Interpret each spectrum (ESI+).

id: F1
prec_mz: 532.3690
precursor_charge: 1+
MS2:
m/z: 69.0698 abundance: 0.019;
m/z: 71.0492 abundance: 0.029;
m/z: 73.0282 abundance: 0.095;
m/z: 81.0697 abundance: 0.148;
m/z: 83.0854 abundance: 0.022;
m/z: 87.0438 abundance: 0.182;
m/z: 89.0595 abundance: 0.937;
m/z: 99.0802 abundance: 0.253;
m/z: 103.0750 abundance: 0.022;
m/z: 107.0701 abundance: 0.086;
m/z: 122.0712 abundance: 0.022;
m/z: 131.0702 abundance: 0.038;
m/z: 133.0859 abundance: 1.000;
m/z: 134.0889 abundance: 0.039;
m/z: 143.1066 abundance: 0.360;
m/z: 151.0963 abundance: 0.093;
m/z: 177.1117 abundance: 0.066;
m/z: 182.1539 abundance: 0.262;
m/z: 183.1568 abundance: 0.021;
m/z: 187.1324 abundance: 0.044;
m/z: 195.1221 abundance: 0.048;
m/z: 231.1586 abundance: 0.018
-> Ion formula probably C24H54NO11+. The call may need more than this one scan. Retention time: 485 s.
Assigned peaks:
73.0282 = C3H5O2+
81.0697 = C6H9+
87.0438 = C4H7O2+
89.0595 = C4H9O2+
99.0802 = C6H11O+
107.0701 = C4H11O3+
133.0859 = C6H13O3+
143.1066 = C8H15O2+
151.0963 = C6H15O4+
177.1117 = C8H17O4+
182.1539 = C11H20NO+
187.1324 = C10H19O3+
195.1221 = C8H19O5+

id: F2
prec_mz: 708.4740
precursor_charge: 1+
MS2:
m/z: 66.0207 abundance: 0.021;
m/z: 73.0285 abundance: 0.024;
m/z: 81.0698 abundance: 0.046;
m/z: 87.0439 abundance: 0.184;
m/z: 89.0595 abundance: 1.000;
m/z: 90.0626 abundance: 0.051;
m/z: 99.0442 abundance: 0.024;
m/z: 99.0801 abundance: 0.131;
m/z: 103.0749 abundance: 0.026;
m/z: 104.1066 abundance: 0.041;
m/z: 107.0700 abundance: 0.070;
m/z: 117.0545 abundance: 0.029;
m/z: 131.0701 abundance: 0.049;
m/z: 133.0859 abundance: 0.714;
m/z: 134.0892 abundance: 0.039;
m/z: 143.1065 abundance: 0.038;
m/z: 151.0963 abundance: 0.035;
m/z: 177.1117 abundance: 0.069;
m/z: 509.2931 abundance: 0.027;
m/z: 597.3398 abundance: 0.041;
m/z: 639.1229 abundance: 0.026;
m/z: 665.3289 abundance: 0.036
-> Ion C32H70NO15+, likely [M+NH4]+ of C32H66O15; structure open. Likely class: Organooxygen compounds. Retention time: 558 s.
Chance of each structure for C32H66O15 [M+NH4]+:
CCCCOCCOCCOCCOCCOCCOCCOCCOCCOCCOCCOCCOCCOCCOCCO 0.33
not listed 0.67
Assigned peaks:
81.0698 = C6H9+
87.0439 = C4H7O2+
89.0595 = C4H9O2+
99.0801 = C6H11O+
107.0700 = C4H11O3+
131.0701 = C6H11O3+
133.0859 = C6H13O3+
177.1117 = C8H17O4+

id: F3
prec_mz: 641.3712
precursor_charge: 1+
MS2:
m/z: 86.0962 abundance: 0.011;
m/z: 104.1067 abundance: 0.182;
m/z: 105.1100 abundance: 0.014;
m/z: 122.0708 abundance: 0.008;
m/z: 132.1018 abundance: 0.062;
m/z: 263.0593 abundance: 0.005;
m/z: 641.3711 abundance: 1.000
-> Ion formula probably C28H58NaO14+. This ion alone may not settle the call. Retention time: 527 s.

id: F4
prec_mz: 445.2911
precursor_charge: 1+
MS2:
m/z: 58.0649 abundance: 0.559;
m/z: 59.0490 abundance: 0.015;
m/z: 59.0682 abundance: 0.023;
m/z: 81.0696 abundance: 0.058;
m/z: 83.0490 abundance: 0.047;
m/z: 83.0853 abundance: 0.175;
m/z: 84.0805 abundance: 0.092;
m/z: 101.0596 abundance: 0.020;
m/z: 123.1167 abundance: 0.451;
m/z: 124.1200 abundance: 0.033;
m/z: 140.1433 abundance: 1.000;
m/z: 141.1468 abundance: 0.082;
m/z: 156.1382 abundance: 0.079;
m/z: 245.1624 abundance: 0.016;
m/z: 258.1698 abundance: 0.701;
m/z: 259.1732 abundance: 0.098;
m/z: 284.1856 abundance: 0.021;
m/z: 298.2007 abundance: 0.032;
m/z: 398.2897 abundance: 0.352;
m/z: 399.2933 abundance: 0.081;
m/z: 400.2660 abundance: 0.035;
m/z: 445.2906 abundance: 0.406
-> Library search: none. Tentative formulas, best first: C22H41N2O7+ (score 0.21, explains 81%). By mass alone: 156.1382 C9H18NO+, 140.1433 C9H18N+, 123.1167 C9H15+, 84.0805 C5H10N+, 83.0853 C6H11+, 81.0696 C6H9+, 58.0649 C3H8N+. Retention time: 478 s.

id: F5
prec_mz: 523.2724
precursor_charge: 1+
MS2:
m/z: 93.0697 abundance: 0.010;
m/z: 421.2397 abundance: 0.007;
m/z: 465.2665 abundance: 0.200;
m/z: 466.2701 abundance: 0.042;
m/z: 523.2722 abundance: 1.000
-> Ion C22H44NaO12+, likely [M+Na]+ of C22H44O12; structure open. This ion alone may not settle the call. Retention time: 485 s.
Assigned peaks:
93.0697 = C7H9+
465.2665 = C20H42NaO10+ (loss of C2H2O2)
523.2722 = precursor

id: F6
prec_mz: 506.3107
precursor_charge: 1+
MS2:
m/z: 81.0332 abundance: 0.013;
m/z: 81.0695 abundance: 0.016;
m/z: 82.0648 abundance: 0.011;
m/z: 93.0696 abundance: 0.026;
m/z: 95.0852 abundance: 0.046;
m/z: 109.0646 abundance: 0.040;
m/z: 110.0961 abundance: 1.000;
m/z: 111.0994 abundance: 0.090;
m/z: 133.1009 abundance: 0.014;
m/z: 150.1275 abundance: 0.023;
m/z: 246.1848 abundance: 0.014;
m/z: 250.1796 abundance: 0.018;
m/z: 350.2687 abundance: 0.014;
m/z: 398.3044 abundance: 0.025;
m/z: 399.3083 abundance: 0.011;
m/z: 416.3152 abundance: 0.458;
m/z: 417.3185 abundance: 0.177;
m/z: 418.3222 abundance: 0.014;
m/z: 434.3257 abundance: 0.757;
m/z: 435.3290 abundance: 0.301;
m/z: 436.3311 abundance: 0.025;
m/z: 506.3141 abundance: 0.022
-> Ion formula probably C28H44NO7+. Retention time: 611 s.
Assigned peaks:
95.0852 = C7H11+
109.0646 = C7H9O+
110.0961 = C7H12N+
416.3152 = C26H42NO3+ (loss of C2H2O4)
434.3257 = C26H44NO4+ (loss of C2O3)
506.3141 = precursor

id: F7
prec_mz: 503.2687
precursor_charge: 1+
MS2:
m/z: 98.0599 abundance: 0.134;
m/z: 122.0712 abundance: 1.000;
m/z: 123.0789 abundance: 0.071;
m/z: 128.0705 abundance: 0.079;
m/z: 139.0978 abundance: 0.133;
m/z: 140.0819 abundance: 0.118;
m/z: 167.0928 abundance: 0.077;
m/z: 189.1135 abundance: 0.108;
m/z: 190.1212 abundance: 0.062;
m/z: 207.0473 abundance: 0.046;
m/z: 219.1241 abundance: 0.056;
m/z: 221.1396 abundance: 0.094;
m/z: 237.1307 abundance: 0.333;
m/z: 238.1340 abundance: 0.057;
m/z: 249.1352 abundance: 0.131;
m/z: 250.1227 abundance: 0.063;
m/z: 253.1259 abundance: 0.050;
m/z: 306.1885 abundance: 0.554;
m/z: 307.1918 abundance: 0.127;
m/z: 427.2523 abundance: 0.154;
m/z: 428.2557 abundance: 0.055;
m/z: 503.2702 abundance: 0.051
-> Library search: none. Tentative formulas, best first: C26H39N4O4S+ (score 0.21, explains 100%). By mass alone: 167.0928 C7H11N4O+, 140.0819 C6H10N3O+, 139.0978 C6H11N4+, 128.0705 C6H10NO2+, 122.0712 C6H8N3+, 98.0599 C5H8NO+. Retention time: 558 s.

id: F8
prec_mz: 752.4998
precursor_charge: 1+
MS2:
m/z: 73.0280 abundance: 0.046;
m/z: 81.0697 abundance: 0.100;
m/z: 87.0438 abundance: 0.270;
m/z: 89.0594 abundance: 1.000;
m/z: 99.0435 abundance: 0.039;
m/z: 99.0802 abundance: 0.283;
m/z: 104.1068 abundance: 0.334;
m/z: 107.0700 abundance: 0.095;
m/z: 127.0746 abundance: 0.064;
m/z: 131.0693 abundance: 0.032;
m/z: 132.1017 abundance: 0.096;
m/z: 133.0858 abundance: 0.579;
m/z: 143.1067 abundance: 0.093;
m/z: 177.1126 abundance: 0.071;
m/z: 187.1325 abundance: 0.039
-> Ion formula probably C34H74NO16+. Retention time: 565 s.
Assigned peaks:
73.0280 = C3H5O2+
81.0697 = C6H9+
87.0438 = C4H7O2+
89.0594 = C4H9O2+
99.0802 = C6H11O+
107.0700 = C4H11O3+
127.0746 = C7H11O2+
133.0858 = C6H13O3+
143.1067 = C8H15O2+
177.1126 = C8H17O4+

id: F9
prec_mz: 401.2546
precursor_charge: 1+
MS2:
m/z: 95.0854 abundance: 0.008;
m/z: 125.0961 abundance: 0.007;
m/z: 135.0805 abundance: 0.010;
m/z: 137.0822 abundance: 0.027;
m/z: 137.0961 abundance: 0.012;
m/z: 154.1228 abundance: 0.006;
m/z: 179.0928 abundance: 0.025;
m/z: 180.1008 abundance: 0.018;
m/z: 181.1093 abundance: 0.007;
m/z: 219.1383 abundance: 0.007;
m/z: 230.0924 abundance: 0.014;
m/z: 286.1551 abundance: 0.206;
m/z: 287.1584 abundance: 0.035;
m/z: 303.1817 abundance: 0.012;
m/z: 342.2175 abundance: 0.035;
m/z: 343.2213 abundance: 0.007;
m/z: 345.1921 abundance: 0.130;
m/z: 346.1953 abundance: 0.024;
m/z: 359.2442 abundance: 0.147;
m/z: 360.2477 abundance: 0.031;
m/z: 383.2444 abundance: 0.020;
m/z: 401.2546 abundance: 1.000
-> Ion C22H33N4O3+, likely [M+H]+ of C22H32N4O3; structure open. Retention time: 589 s.
Assigned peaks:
135.0805 = C9H11O+
137.0822 = C6H9N4+
137.0961 = C9H13O+
179.0928 = C8H11N4O+
180.1008 = C10H14NO2+
230.0924 = C12H12N3O2+ (loss of C10H21NO)
286.1551 = C16H20N3O2+ (loss of C6H13NO)
303.1817 = C16H23N4O2+ (loss of C6H10O)
342.2175 = C20H28N3O2+ (loss of C2H5NO)
345.1921 = C18H25N4O3+ (loss of C4H8)
359.2442 = C20H31N4O2+ (loss of C2H2O)
383.2444 = C22H31N4O2+ (loss of H2O)
401.2546 = precursor

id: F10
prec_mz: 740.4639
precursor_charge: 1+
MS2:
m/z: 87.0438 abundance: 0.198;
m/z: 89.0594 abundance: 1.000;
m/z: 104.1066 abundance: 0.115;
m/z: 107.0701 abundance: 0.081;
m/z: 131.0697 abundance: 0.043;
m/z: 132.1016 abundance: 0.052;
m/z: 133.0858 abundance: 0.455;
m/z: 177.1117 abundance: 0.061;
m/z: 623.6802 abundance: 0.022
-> Likely HO-PEG16-OH, OCCOCCOCCOCCOCCOCCOCCOCCOCCOCCOCCOCCOCCOCCOCCOCCO (C32H66O17, [M+NH4]+). Likely class: Organooxygen compounds. Retention time: 483 s.
Chance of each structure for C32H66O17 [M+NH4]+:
HO-PEG16-OH, OCCOCCOCCOCCOCCOCCOCCOCCOCCOCCOCCOCCOCCOCCOCCOCCO 0.83
not listed 0.17
Assigned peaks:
87.0438 = C4H7O2+
89.0594 = C4H9O2+ (piece *CCOCCO)
107.0701 = C4H11O3+ (piece *OCCOCCO)
131.0697 = C6H11O3+
133.0858 = C6H13O3+ (piece *CCOCCOCCO)
177.1117 = C8H17O4+ (piece *CCOCCOCCOCCO)

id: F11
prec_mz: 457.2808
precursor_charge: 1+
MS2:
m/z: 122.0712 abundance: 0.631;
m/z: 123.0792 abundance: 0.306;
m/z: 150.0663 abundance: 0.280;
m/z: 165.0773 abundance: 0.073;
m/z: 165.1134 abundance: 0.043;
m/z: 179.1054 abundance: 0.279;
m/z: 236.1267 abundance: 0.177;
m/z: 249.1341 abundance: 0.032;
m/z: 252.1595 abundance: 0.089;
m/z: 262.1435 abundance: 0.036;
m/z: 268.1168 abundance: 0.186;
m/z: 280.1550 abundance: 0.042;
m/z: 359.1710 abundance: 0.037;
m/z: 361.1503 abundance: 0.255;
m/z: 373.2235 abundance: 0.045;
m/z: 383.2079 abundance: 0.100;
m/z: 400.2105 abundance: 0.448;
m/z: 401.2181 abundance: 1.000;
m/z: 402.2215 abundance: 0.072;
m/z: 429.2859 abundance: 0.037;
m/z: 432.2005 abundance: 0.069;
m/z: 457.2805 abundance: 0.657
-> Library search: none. Tentative formulas, best first: C25H37N4O4+ (score 0.24, explains 85%). Precursor loses C4H8 to 401.2181. By mass alone: 122.0712 C6H8N3+. Retention time: 579 s.

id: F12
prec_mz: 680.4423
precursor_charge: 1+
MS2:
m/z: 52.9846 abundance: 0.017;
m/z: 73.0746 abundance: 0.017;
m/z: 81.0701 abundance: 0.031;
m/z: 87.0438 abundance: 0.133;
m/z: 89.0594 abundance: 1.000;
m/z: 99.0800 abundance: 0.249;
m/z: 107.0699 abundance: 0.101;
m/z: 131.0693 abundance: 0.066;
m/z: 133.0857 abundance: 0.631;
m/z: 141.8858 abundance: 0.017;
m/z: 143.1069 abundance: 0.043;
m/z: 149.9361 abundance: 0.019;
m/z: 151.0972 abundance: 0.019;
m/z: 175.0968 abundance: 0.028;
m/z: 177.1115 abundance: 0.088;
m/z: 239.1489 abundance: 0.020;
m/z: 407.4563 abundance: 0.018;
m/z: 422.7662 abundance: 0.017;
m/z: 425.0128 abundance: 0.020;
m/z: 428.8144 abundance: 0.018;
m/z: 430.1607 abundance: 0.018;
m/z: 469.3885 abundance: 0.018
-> [M+NH4]+ of C30H62O15; a weak lead is OCCOCCOCCOCCOCCOCCOCCCCOCCOCCOCCOCCOCCOCCOCCO or something close to it. Likely class: Organooxygen compounds. Retention time: 548 s.
Chance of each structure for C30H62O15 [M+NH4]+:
CCOCCOCCOCCOCCOCCOCCOCCOCCOCCOCCOCCOCCOCCOCCO 0.30
OCCOCCOCCOCCOCCOCCOCCCCOCCOCCOCCOCCOCCOCCOCCO 0.17
not listed 0.53
Assigned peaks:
87.0438 = C4H7O2+
89.0594 = C4H9O2+
99.0800 = C6H11O+
107.0699 = C4H11O3+
131.0693 = C6H11O3+
133.0857 = C6H13O3+
143.1069 = C8H15O2+
177.1115 = C8H17O4+

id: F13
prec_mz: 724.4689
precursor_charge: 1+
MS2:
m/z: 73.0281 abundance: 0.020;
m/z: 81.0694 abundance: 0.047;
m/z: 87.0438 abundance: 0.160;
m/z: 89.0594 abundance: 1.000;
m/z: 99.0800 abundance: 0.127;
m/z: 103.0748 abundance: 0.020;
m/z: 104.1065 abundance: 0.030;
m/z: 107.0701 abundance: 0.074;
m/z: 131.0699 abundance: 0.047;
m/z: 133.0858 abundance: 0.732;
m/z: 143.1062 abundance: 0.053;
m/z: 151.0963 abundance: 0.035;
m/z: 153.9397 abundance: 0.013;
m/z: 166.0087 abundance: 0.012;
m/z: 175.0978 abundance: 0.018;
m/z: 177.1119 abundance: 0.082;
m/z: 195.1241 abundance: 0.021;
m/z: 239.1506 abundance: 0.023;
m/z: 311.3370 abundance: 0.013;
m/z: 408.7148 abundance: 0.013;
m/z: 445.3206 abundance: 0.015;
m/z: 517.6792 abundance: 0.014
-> Ion formula probably C32H70NO16+. Retention time: 570 s.
Chance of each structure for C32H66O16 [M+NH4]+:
OCCOCCOCCOCCOCCOCCOCCOCCCCOCCOCCOCCOCCOCCOCCOCCO (in silico) 0.11
CCOCCOCCOCCOCCOCCOCCOCCOCCOCCOCCOCCOCCOCCOCCOCCO 0.04
not listed 0.85
Assigned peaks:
81.0694 = C6H9+
87.0438 = C4H7O2+
89.0594 = C4H9O2+
99.0800 = C6H11O+
107.0701 = C4H11O3+
131.0699 = C6H11O3+
133.0858 = C6H13O3+
143.1062 = C8H15O2+
177.1119 = C8H17O4+

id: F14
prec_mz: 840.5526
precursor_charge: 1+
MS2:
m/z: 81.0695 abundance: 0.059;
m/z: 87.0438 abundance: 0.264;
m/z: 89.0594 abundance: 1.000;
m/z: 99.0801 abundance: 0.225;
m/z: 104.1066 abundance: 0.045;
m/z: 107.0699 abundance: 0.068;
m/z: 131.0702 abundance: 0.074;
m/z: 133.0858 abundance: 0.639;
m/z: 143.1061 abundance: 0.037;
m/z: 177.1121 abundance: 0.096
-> Ion formula probably C38H82NO18+. Retention time: 588 s.
Assigned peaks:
81.0695 = C6H9+
87.0438 = C4H7O2+
89.0594 = C4H9O2+
99.0801 = C6H11O+
107.0699 = C4H11O3+
131.0702 = C6H11O3+
133.0858 = C6H13O3+
177.1121 = C8H17O4+

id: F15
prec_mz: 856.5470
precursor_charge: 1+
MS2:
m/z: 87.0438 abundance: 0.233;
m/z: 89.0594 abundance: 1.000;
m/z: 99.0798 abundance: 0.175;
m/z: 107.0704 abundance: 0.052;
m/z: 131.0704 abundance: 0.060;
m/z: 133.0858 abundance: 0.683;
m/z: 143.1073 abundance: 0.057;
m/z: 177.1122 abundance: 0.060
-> Ion formula probably C38H82NO19+. Likely class: Organooxygen compounds. Retention time: 599 s.
Chance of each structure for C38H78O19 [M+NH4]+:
CCC(CO)(COCCOCCOCCOCCOCCOCCOCCOCCO)COCCOCCOCCOCCOCCOCCOCCOCCO (in silico) 0.08
OCCOCCOCCOCCOCCOCCOCCOCCOCCCCOCCOCCOCCOCCOCCOCCOCCOCCOCCO 0.04
not listed 0.88
Assigned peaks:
87.0438 = C4H7O2+
89.0594 = C4H9O2+
99.0798 = C6H11O+
107.0704 = C4H11O3+
131.0704 = C6H11O3+
133.0858 = C6H13O3+
143.1073 = C8H15O2+
177.1122 = C8H17O4+

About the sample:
Organism: Ostreopsis
Acquired on: LTQ Orbitrap Elite
Run details: material: culture supernatant; extract: PPL solid phase extraction at pH 8
Dataset: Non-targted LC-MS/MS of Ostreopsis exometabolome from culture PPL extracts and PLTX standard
Keywords: Ostreopsis, DOM, exometabolome
Repository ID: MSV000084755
